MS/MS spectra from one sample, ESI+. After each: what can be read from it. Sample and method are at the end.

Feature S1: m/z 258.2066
83.0856 72 C6H11+ loss of C8H17NO3
89.0235 141 C3H5O3+ loss of C11H23N
90.0914 55 C4H12NO+ loss of C10H16O2
134.0813 360 C5H12NO3+ loss of C9H16
176.1282 177 C8H18NO3+ loss of C6H10
205.1226 54
216.1595 249 C11H22NO3+ loss of C3H6
223.0984 54
223.1331 120
258.2066 999 precursor
Interpretation: Ion formula probably C14H28NO3+. Estimated probability 0.82. Retention 288 s.

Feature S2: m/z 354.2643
90.0915 231 C4H12NO+
95.0492 68 C6H7O+
165.0911 137 C10H13O2+ loss of C10H23NO2
183.1017 68 C10H15O3+ loss of C10H21NO
301.1440 34
319.1183 49
319.1552 60
337.1338 46
337.1646 49
354.2644 999 precursor
Interpretation: Ion formula probably C20H36NO4+. Estimated probability 0.84. Retention 288 s.

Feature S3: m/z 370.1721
104.9829 999 C2HO5+
133.0142 499 C4H5O5+
151.0248 642 C4H7O6+
289.1435 195
317.1386 219
335.1128 156
335.1494 303
353.1227 134
353.1600 215
370.1729 319 precursor
Interpretation: Ion formula probably C14H28NO10+. This spectrum alone may not be enough to confirm it. Estimated probability 0.52. Retention 292 s.

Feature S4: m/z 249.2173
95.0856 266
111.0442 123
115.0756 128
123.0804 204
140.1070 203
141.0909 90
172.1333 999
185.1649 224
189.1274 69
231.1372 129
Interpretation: Ranked ion formulas (unconfirmed): C12H29N2O3+ (56% of fragment height). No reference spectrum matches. Retention 295 s.

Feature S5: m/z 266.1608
86.0963 69 C5H12N+ loss of C7H16OS2
90.9672 324 C2H3S2+ loss of C10H25NO
93.0700 233 C7H9+ loss of C5H19NOS2
107.0857 81 C8H11+ loss of C4H17NOS2
108.9777 422 C2H5OS2+ loss of C10H23N
135.0805 310
137.0090 999 C4H9OS2+ loss of C8H19N
153.0911 72
206.1572 80 C10H24NOS+ loss of C2H4S
266.1604 979 precursor
Interpretation: Ion formula probably C12H28NOS2+. Estimated probability 0.79. Retention 296 s.

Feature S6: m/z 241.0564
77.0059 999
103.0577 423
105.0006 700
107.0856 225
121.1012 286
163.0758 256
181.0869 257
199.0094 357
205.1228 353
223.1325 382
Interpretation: Mass differences fit C3H6 to 199.0094. Ranked ion formulas (unconfirmed): C8H17O4S2+ (54% of fragment height). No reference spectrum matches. Retention 298 s.

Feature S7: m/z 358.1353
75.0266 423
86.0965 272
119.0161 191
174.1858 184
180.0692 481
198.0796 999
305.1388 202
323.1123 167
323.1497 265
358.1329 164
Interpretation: Fragments with one fitting formula: 86.0965 C5H12N+. Possible markers: 86.0965 (leucine or isoleucine immonium). No formula scored well. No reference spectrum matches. Retention 305 s.

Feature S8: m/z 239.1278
105.0336 468 C7H5O+ loss of C6H14O3
109.0648 400 C7H9O+ loss of C6H10O3
123.0804 350 C8H11O+ loss of C5H8O3
125.0598 449 C7H9O2+ loss of C6H10O2
151.0755 999 C9H11O2+ loss of C4H8O2
161.0962 429 C11H13O+ loss of C2H6O3
163.0755 644 C10H11O2+ loss of C3H8O2
179.1069 521 C11H15O2+ loss of C2H4O2
221.1172 638 C13H17O3+ loss of H2O
239.1264 486 precursor
Interpretation: Likely formula C13H18O4 ([M+H]+, ion C13H19O4+). Estimated probability 0.80. Retention 305 s.

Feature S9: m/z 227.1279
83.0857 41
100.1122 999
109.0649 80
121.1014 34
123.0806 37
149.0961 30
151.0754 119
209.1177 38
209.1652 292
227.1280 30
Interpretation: Likely formula C12H18O4 ([M+H]+, ion C12H19O4+). Much of the strong signal is not assigned to this ion. Retention 306 s.

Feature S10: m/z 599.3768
86.0966 711 C5H12N+
155.0816 196 C7H11N2O2+
199.1807 415 C11H23N2O+
215.1395 203 C10H19N2O3+
227.1755 259 C12H23N2O2+
254.1501 999 C12H20N3O3+
272.1609 208 C12H22N3O4+
328.2233 451 C16H30N3O4+
385.2450 369 C18H33N4O5+
480.3185 149 C24H42N5O5+ loss of C4H9NO3
Interpretation: Likely formula C28H50N6O8 ([M+H]+, ion C28H51N6O8+). Estimated probability 0.84. Retention 310 s.

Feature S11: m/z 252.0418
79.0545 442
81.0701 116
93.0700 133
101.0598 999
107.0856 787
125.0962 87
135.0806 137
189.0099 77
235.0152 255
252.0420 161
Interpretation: Mass differences fit NH3 to 235.0152. Ranked ion formulas (unconfirmed): C12H11ClNO3+ (84% of fragment height); C8H11N3NaO3S+ (77% of fragment height). Assuming C12H11ClNO3+: peaks explained: 235.0152 C12H8ClO3+, 189.0099 C11H6ClO+, 135.0806 C9H11O+, 93.0700 C7H9+, 81.0701 C6H9+, 79.0545 C6H7+. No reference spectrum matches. Retention 310 s.

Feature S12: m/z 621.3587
86.0966 10 C5H12N+
222.1226 8
273.0163 9
325.1856 10
350.2054 51
449.2740 117
459.2621 10
577.3332 120
603.3464 44 C28H48N6NaO7+ loss of H2O
621.3594 999 precursor
Interpretation: Likely formula C28H50N6O8 ([M+Na]+, ion C28H50N6NaO8+). Estimated probability 0.73. Retention 311 s.

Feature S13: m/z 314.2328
95.0494 214 C6H7O+
141.0550 313 C7H9O3+ loss of C10H23NO
156.1748 999 C10H22N+ loss of C7H10O4
174.1854 442 C10H24NO+ loss of C7H8O3
233.1535 193 C15H21O2+ loss of C2H11NO2
261.1131 212
279.1233 407
279.1586 257
297.1332 333
314.2328 820 precursor
Interpretation: Ion formula probably C17H32NO4+. Estimated probability 0.83. Retention 312 s.

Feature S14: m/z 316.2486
97.0650 145 C6H9O+
99.0442 513 C5H7O2+
123.0807 155 C8H11O+ loss of C9H23NO3
125.0599 215 C7H9O2+ loss of C10H25NO2
165.0911 261 C10H13O2+ loss of C7H21NO2
174.1856 346 C10H24NO+ loss of C7H10O3
183.1018 999
221.1179 108
263.1286 176
281.1389 275
Interpretation: Ion formula probably C17H34NO4+. This spectrum alone may not be enough to confirm it. Estimated probability 0.65. Retention 318 s.

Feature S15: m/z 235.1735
87.0264 104 C4H7S+ loss of C8H20O2
105.0370 999 C4H9OS+ loss of C8H18O
119.0858 44
133.1014 50
147.1167 42
175.0751 90
175.1114 48
189.1275 40
217.1212 43
235.1724 743 precursor
Interpretation: Ion formula probably C12H27O2S+. This spectrum alone may not be enough to confirm it. Estimated probability 0.70. Retention 330 s.

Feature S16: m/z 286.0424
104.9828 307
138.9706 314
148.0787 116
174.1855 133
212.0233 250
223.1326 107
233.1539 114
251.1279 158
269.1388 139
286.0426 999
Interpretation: No formula scored well. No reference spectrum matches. Retention 331 s.

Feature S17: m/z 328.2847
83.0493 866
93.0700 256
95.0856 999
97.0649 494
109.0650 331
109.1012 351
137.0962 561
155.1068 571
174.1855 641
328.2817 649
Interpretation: Ranked ion formulas (unconfirmed): C19H38NO3+ (79% of fragment height). If right, neutral C19H37NO3, [M+H]+. Assuming C19H38NO3+: peaks explained: 174.1855 C10H24NO+, 155.1068 C9H15O2+, 137.0962 C9H13O+, 109.1012 C8H13+, 109.0650 C7H9O+, 97.0649 C6H9O+, 95.0856 C7H11+, 93.0700 C7H9+, 83.0493 C5H7O+. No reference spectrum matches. Retention 333 s.

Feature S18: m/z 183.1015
93.0700 687 C7H9+ loss of C3H6O3
95.0856 495 C7H11+ loss of C3H4O3
98.9843 962
99.0441 785 C5H7O2+ loss of C5H8O
113.9638 710
123.0805 927 C8H11O+ loss of C2H4O2
125.0598 947 C7H9O2+ loss of C3H6O
137.0962 787 C9H13O+ loss of CH2O2
165.0912 999 C10H13O2+ loss of H2O
183.1015 687 precursor
Interpretation: Likely formula C10H14O3 ([M+H]+, ion C10H15O3+). Estimated probability 0.78. Retention 334 s.

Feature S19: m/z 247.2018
97.1013 52 C7H13+ loss of C5H14N2O3
107.0856 70 C8H11+ loss of C4H16N2O3
113.0599 57 C6H9O2+ loss of C6H18N2O
124.0871 370
125.0962 94 C8H13O+ loss of C4H14N2O2
135.0807 76 C9H11O+ loss of C3H16N2O2
153.0912 72
170.1177 999 C9H16NO2+ loss of C3H11NO
202.1439 279 C10H20NO3+ loss of C2H7N
203.1280 100
Interpretation: Ion formula probably C12H27N2O3+. Estimated probability 0.53. Retention 337 s.

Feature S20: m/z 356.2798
95.0492 385 C6H7O+
95.0857 123 C7H11+
109.0649 138 C7H9O+
123.0807 129 C8H11O+
125.0600 176 C7H9O2+
139.0756 182 C8H11O2+
165.0912 568 C10H13O2+ loss of C10H25NO2
174.1855 999 C10H24NO+ loss of C10H14O3
183.1018 370 C10H15O3+ loss of C10H23NO
356.2808 638 precursor
Interpretation: Ion formula probably C20H38NO4+. Estimated probability 0.66. Retention 345 s.

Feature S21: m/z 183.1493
95.0856 194 C7H11+ loss of C3H8N2O
99.0441 294
100.0758 412 C5H10NO+ loss of C5H9N
113.9638 248
123.0805 428 C8H11O+ loss of C2H8N2
125.0598 296
137.0963 238 C9H13O+ loss of CH6N2
151.0756 383
156.1385 999 C9H18NO+ loss of HCN
165.0911 345
Interpretation: Likely formula C10H18N2O ([M+H]+, ion C10H19N2O+). Estimated probability 0.76. Retention 354 s.

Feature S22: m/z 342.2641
95.0856 102 C7H11+
107.0856 527 C8H11+
123.0804 175 C8H11O+
125.0598 285 C7H9O2+
133.0650 126 C9H9O+
151.0755 792 C9H11O2+ loss of C10H25NO2
151.1118 138 C10H15O+ loss of C9H21NO3
169.0861 329 C9H13O3+ loss of C10H23NO
174.1855 785 C10H24NO+ loss of C9H12O3
342.2650 999 precursor
Interpretation: Ion formula probably C19H36NO4+. Estimated probability 0.80. Retention 356 s.

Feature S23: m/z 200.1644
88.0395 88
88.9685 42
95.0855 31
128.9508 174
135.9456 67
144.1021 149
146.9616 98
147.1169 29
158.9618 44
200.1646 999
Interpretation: Ion formula probably C11H22NO2+. Retention 360 s.

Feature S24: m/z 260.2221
89.0236 72 C3H5O3+ loss of C11H25N
143.1070 58 C8H15O2+ loss of C6H15NO
156.1748 329 C10H22N+ loss of C4H8O3
174.1855 731 C10H24NO+ loss of C4H6O2
183.1016 78
207.1375 48
218.1754 999 C11H24NO3+ loss of C3H6
225.1133 57
225.1489 102
260.2223 566 precursor
Interpretation: Likely formula C14H29NO3 ([M+H]+, ion C14H30NO3+). Estimated probability 0.86. Retention 360 s.

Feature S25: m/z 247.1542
107.0857 61 C8H11+ loss of C4H12O5
108.0889 96
113.0598 999 C6H9O2+ loss of C6H14O3
123.1169 76 C9H15+ loss of C3H8O5
124.0871 553
124.1204 188
131.0705 60 C6H11O3+ loss of C6H12O2
152.1151 24
159.0800 30
229.1219 30
Interpretation: Likely formula C12H22O5 ([M+H]+, ion C12H23O5+). Estimated probability 0.81. Retention 363 s.

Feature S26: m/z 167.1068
79.0545 191 C6H7+ loss of C4H8O2
84.9599 735
85.0286 255 C4H5O2+ loss of C6H10
102.9703 196
107.0856 999 C8H11+ loss of C2H4O2
109.0649 242 C7H9O+ loss of C3H6O
117.0700 188 C9H9+ loss of CH6O2
120.9809 173
135.0805 238 C9H11O+ loss of CH4O
167.1069 449 precursor
Interpretation: Likely formula C10H14O2 ([M+H]+, ion C10H15O2+). Estimated probability 0.71. Retention 375 s.
Ranked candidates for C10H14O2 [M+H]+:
  methyl 3-cyclohexylprop-2-ynoate, COC(=O)C#CC1CCCCC1, p=7%
  3-methoxy-3a,4,5,6,7,7a-hexahydroinden-1-one, COC1=CC(=O)C2CCCCC12, p=6%
  not listed, p=87%

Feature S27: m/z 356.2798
93.0699 113 C7H9+
95.0856 124 C7H11+
123.0805 378 C8H11O+
147.0807 311 C10H11O+
156.1749 114 C10H22N+
165.0912 999 C10H13O2+ loss of C10H25NO2
174.1853 481 C10H24NO+ loss of C10H14O3
183.1017 775 C10H15O3+ loss of C10H23NO
321.1696 115
356.2804 935 precursor
Interpretation: Ion formula probably C20H38NO4+. Estimated probability 0.66. Retention 378 s.

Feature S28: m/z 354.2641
98.0965 144 C6H12N+
116.1071 315 C6H14NO+
137.0962 33
177.1276 485 C12H17O+ loss of C8H19NO3
178.1440 999 C8H20NO3+ loss of C12H16O
319.1542 31
337.1654 20
354.2650 278 precursor
Interpretation: Likely formula C20H35NO4 ([M+H]+, ion C20H36NO4+). Estimated probability 0.87. Retention 400 s.

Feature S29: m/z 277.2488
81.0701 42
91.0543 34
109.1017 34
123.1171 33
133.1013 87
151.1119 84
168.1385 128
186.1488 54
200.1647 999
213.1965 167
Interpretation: Ranked ion formulas (unconfirmed): C14H33N2O3+ (74% of fragment height). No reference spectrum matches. Retention 410 s.

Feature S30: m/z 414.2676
121.1012 75 C9H13+
130.1592 688 C8H20N+
147.1169 157 C11H15+
161.0959 80 C11H13O+
175.1118 432 C12H15O+
176.1199 94 C12H16O+•
191.1066 69 C12H15O2+
193.1221 84 C12H17O2+
285.1157 614 C14H21O4S+ loss of C8H19N
414.2676 999 precursor
Interpretation: Likely formula C22H39NO4S ([M+H]+, ion C22H40NO4S+). Estimated probability 0.87. Retention 416 s.

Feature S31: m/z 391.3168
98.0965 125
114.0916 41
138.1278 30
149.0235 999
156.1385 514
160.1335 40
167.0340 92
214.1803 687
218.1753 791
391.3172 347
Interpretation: Fragments with one fitting formula: 156.1385 C9H18NO+, 98.0965 C6H12N+. No formula scored well. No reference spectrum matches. Retention 422 s.

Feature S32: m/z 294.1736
77.0058 39
100.0757 31
121.0319 541 C4H9O2S+ loss of C9H19NO2
130.1593 52 C8H20N+ loss of C5H8O4S
144.1021 69 C7H14NO2+ loss of C6H14O2S
156.1385 267 C9H18NO+ loss of C4H10O3S
171.1383 38
174.1493 39
200.1647 999 C11H22NO2+ loss of C2H6O2S
294.1725 40 precursor
Interpretation: Likely formula C13H27NO4S ([M+H]+, ion C13H28NO4S+). Estimated probability 0.85. Retention 439 s.

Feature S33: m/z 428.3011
98.0964 95 C6H12N+
114.0912 38
116.1072 38
156.1386 248 C9H18NO+
174.1491 999 C9H20NO2+
295.1928 22
428.3013 392 precursor
Interpretation: Ion formula probably C23H42NO6+. Estimated probability 0.85. Retention 440 s.

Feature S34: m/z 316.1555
99.0442 83 C5H7O2+
143.0138 62
165.0913 34 C10H13O2+ loss of C3H14NNaO2S
183.1019 104 C10H15O3+ loss of C3H12NNaOS
222.1467 270 C11H21NNaO2+ loss of C2H6O2S
263.1281 38
271.1213 148
272.1292 90 C11H23NNaO3S+ loss of C2H4O
281.1389 60
316.1556 999 precursor
Interpretation: Ion formula probably C13H27NNaO4S+. Estimated probability 0.75. Retention 440 s.

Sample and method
Source given for the study: environmental samples
Instrument: Q Exactive
Study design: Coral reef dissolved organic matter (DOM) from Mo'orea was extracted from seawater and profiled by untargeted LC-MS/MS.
Method: Q Exactive LC-MS/MS, PPL extract
Material: seawater DOM (PPL extract)
Setting: coral reef, Mo'orea
Project: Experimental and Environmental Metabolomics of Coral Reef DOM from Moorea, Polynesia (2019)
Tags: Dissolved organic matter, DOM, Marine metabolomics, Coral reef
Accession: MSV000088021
